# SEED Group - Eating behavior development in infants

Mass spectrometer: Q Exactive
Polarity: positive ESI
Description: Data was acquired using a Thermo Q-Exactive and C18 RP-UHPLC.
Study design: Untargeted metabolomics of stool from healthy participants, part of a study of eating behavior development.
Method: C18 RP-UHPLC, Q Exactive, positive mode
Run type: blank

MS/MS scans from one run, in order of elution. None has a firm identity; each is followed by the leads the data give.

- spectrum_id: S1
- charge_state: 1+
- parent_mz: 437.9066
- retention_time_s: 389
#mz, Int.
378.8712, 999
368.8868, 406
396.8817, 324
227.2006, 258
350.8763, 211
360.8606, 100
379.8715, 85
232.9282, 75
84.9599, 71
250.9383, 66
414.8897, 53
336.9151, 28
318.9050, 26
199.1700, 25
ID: Reads as inorganic or metal-containing ion.

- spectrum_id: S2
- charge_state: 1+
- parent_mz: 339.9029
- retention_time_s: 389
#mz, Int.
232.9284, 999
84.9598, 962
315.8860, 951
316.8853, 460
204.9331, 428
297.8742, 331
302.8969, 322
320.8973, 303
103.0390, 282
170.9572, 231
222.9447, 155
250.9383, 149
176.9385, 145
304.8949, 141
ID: Reads as inorganic or metal-containing ion.

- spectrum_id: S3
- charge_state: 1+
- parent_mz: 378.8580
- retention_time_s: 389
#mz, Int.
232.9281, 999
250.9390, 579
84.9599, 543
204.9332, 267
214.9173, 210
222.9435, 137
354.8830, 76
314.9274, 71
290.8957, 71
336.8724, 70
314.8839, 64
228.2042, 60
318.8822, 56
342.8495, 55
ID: Reads as inorganic or metal-containing ion.
